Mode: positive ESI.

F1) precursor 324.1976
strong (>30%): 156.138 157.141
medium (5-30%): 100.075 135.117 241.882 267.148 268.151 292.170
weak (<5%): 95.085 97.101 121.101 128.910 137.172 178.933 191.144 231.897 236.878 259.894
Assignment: Low-mass fragments fit 156.138 C9H18NO+, 135.117 C10H15+, 100.075 C5H10NO+. tR 657 s.

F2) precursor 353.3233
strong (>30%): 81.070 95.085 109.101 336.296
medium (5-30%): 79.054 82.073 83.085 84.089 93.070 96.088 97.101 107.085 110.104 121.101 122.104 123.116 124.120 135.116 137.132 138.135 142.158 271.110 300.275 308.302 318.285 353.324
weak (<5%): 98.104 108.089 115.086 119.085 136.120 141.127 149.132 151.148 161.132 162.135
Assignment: Mass differences fit NH3 to 336.296, H2O + NH3 to 318.285. The ion is C22H42NO2+. The selected precursor is its M+1 isotope peak. tR 660 s.

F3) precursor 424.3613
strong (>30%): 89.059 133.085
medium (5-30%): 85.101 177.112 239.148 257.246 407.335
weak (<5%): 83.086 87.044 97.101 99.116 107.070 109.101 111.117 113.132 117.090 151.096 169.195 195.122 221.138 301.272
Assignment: Mass differences fit NH3 to 407.335. Likely Laureth-5, CCCCCCCCCCCCOCCOCCOCCOCCOCCO or a close isomer (C22H46O6, [M+NH4]+). Class: Organooxygen compounds. tR 653 s.
Structure candidates for C22H46O6 [M+NH4]+, most likely first: Laureth-5, CCCCCCCCCCCCOCCOCCOCCOCCOCCO 0.82; not listed 0.18

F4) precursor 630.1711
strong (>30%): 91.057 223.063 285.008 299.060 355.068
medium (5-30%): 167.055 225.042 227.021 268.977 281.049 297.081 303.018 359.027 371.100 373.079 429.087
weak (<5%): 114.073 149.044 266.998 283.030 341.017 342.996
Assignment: Likely siloxane background ion. tR 660 s.

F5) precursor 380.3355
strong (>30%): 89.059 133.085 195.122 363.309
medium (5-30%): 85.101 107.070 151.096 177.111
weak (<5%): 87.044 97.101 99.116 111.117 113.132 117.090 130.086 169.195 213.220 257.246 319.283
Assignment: Mass differences fit NH3 to 363.309. Main product ions: 363.309 C20H43O5+, 195.122 C8H19O5+, 85.101 C6H13+. Likely 3,6,9,12-Tetraoxatetracosan-1-ol, CCCCCCCCCCCCOCCOCCOCCOCCO or a close isomer (C20H42O5, [M+NH4]+). Class: Organooxygen compounds. tR 654 s.
Structure candidates for C20H42O5 [M+NH4]+, most likely first: 3,6,9,12-Tetraoxatetracosan-1-ol, CCCCCCCCCCCCOCCOCCOCCOCCO 0.83; 2-[2-[2-[2-(3-methylundecoxy)ethoxy]ethoxy]ethoxy]ethanol, CCCCCCCCC(C)CCOCCOCCOCCOCCO 0.06; not listed 0.11

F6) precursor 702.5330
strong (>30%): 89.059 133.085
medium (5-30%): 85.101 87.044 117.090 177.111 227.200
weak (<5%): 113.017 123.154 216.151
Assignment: Assigned ions: 133.085 C6H13O3+, 89.059 C4H9O2+, 85.101 C6H13+. Ion C35H76NO12+, likely [M+NH4]+ of C35H72O12; structure open. tR 661 s.
Structure candidates for C35H72O12 [M+NH4]+, most likely first: CCCCCCCCCCCCCOCCOCCOCCOCCOCCOCCOCCOCCOCCOCCOCCO 0.47; CC(C)CCCCCCCCCCOCCOCCOCCOCCOCCOCCOCCOCCOCCOCCOCCO 0.04; not listed 0.49

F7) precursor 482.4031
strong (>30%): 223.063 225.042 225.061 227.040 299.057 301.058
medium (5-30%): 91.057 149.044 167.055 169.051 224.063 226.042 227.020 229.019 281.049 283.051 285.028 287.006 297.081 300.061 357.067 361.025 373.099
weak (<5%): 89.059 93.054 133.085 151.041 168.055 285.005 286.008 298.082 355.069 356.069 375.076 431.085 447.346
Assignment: Ion C25H56NO7+, likely [M+NH4]+ of C25H52O7; structure open. Much of the strong signal is not assigned to this ion. tR 652 s.

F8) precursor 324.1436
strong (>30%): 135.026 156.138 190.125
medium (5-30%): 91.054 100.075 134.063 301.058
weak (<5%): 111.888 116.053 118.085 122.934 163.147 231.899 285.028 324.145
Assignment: Low-mass fragments fit 156.138 C9H18NO+, 100.075 C5H10NO+, 91.054 C7H7+. Formula candidates: C17H26NOS2+, score 0.89. If right, neutral C17H25NOS2, [M+H]+. tR 659 s.

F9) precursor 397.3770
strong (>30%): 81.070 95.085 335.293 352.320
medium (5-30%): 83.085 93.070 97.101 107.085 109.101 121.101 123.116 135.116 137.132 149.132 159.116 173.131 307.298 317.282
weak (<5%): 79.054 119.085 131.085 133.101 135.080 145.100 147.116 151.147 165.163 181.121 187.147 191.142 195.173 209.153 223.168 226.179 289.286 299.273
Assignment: Mass differences fit C2H7N to 352.320. Low-mass fragments fit 109.101 C8H13+, 95.085 C7H11+, 81.070 C6H9+. Formula candidates: C24H49N2O2+, score 0.35. tR 661 s.

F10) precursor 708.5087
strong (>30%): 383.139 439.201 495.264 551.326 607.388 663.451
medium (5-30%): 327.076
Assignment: Mass differences fit C2H7N to 663.451. Formula candidates: C44H71NO4P+, score 0.19. tR 656 s.

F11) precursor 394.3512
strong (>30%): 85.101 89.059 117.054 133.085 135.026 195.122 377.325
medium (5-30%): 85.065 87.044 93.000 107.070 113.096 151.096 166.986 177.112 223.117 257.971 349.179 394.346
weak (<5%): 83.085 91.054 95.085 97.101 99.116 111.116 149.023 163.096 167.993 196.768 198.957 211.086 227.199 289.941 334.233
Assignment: Mass differences fit NH3 to 377.325. Ion C21H48NO5+, likely [M+NH4]+ of C21H44O5; structure open. Class: Organooxygen compounds. This scan alone may not settle the call. tR 651 s.
Structure candidates for C21H44O5 [M+NH4]+, most likely first: 2-[2-[2-(2-tridecoxyethoxy)ethoxy]ethoxy]ethanol, CCCCCCCCCCCCCOCCOCCOCCOCCO 0.12; 2-[2-[2-(2-tridecan-7-yloxyethoxy)ethoxy]ethoxy]ethanol, CCCCCCC(CCCCCC)OCCOCCOCCOCCO 0.06; CCCCCCCCCCCC(C)OCCOCCOCCOCCO (in silico) 0.04; not listed 0.78

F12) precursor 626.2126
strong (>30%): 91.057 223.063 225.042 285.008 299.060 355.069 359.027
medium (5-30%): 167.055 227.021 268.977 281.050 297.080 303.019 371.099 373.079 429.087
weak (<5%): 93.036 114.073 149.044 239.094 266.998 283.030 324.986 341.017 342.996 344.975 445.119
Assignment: Likely siloxane background ion. tR 663 s.

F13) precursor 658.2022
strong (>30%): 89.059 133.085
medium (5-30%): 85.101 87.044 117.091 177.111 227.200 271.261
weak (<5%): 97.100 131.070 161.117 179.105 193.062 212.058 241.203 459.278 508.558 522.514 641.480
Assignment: Likely siloxane background ion. This scan alone may not settle the call. tR 662 s.

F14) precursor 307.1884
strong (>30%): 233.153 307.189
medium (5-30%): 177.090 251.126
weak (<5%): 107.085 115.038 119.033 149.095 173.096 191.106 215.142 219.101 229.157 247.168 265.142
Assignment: Mass differences fit C4H8 to 251.126. Best ion formula, uncertain: C18H27O4+. tR 662 s.
Structure candidates for C18H26O4 [M+H]+, most likely first: methyl 3-(3,5-ditert-butyl-4-hydroxyphenyl)-3-oxopropanoate, COC(=O)CC(=O)c1cc(C(C)(C)C)c(O)c(C(C)(C)C)c1 0.10; not listed 0.90

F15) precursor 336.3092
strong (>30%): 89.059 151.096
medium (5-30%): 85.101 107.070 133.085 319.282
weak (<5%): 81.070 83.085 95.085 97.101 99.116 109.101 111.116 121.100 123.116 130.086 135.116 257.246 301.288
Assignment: Mass differences fit NH3 to 319.282. Assigned ions: 319.282 C18H39O4+, 151.096 C6H15O4+, 107.070 C4H11O3+, 95.085 C7H11+, 85.101 C6H13+. Likely Triethylene Glycol Monododecyl Ether, CCCCCCCCCCCCOCCOCCOCCO or a close isomer (C18H38O4, [M+NH4]+). Class: Organooxygen compounds. tR 654 s.
Structure candidates for C18H38O4 [M+NH4]+, most likely first: Triethylene Glycol Monododecyl Ether, CCCCCCCCCCCCOCCOCCOCCO 0.72; 2-[2-[2-(10-methylundecoxy)ethoxy]ethoxy]ethanol, CC(C)CCCCCCCCCOCCOCCOCCO 0.06; 2-[2-[2-(3-methylundecoxy)ethoxy]ethoxy]ethanol, CCCCCCCCC(C)CCOCCOCCOCCO 0.05; 2-[2-[2-(9-methylundecoxy)ethoxy]ethoxy]ethanol, CCC(C)CCCCCCCCOCCOCCOCCO 0.04; 2-[2-[2-(5-methylundecoxy)ethoxy]ethoxy]ethanol, CCCCCCC(C)CCCCOCCOCCOCCO 0.03; not listed 0.10

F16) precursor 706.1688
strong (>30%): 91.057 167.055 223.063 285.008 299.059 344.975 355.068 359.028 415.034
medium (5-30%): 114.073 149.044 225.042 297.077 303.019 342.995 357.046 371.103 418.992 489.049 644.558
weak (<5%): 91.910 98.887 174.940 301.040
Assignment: Likely siloxane background ion. tR 660 s.

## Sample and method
Source given for the study: environmental samples
Mass spectrometer: Q Exactive
Preparation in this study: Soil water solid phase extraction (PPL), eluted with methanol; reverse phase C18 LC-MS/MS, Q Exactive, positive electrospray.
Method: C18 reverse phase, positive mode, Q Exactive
Material: soil dissolved organic matter
Setting: Amazon rain-forest soil
Extract: solid phase extraction (PPL), methanol
Project: Soil DOM
